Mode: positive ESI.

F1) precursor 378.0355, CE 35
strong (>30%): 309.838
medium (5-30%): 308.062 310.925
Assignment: Reads as inorganic or metal-containing ion. This scan alone may not settle the call. Confidence 0.78. It comes off at 53.5 min.

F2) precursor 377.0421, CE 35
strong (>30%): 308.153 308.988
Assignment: Reads as inorganic or metal-containing ion. This scan alone may not settle the call. Confidence 0.78. It comes off at 53.5 min.

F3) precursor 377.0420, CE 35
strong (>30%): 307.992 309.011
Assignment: Reads as inorganic or metal-containing ion. This scan alone may not settle the call. Confidence 0.78. It comes off at 53.4 min.

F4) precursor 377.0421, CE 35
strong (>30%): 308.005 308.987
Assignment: Reads as inorganic or metal-containing ion. This scan alone may not settle the call. Confidence 0.78. It comes off at 53.4 min.

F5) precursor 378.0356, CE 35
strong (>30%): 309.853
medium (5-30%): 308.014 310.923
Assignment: Reads as inorganic or metal-containing ion. Confidence 0.80. It comes off at 53.2 min.

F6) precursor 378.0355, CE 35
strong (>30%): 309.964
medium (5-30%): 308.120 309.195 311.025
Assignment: Reads as inorganic or metal-containing ion. This scan alone may not settle the call. Confidence 0.78. It comes off at 53.1 min.

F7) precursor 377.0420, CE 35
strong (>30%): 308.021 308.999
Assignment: Reads as inorganic or metal-containing ion. This scan alone may not settle the call. Confidence 0.78. It comes off at 53.1 min.

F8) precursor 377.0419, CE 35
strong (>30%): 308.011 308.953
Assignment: Reads as inorganic or metal-containing ion. This scan alone may not settle the call. Confidence 0.78. It comes off at 53.4 min.

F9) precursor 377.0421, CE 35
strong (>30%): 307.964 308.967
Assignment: Reads as inorganic or metal-containing ion. This scan alone may not settle the call. Confidence 0.78. It comes off at 53.3 min.

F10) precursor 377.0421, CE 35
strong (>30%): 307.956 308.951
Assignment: Reads as inorganic or metal-containing ion. Confidence 0.80. It comes off at 53.3 min.

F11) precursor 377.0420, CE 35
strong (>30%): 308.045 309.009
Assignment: Reads as inorganic or metal-containing ion. This scan alone may not settle the call. Confidence 0.78. It comes off at 53.2 min.

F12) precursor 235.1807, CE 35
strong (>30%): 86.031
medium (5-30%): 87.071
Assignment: Best ion formula, uncertain: C14H23N2O+. Much of the strong signal is not assigned to this ion. It comes off at 53.3 min.

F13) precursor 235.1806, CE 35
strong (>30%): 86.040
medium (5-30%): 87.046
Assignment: Best ion formula, uncertain: C14H23N2O+. Much of the strong signal is not assigned to this ion. It comes off at 53.1 min.

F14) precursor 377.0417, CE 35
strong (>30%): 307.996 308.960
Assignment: Reads as inorganic or metal-containing ion. This scan alone may not settle the call. Confidence 0.78. It comes off at 53.3 min.

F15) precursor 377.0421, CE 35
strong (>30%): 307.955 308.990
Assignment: Reads as inorganic or metal-containing ion. This scan alone may not settle the call. Confidence 0.78. It comes off at 53.2 min.

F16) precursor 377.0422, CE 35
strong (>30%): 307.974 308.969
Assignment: Reads as inorganic or metal-containing ion. This scan alone may not settle the call. Confidence 0.78. It comes off at 53.5 min.

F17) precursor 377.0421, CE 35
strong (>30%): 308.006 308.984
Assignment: Reads as inorganic or metal-containing ion. This scan alone may not settle the call. Confidence 0.78. It comes off at 53.2 min.

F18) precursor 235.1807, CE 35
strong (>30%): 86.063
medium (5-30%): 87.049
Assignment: Best ion formula, uncertain: C14H23N2O+. Much of the strong signal is not assigned to this ion. It comes off at 53.5 min.

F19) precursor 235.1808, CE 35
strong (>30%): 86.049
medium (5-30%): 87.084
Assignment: Best ion formula, uncertain: C14H23N2O+. Much of the strong signal is not assigned to this ion. It comes off at 53.7 min.

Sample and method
Listed for the study as a whole: Jatropha curcas, blank sample
Instrument: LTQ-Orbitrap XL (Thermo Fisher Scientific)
Sample metadata: isolate: KDRI2022_SE15_JC0002; organism: Jatropha curcas; tissue: fruit
Study: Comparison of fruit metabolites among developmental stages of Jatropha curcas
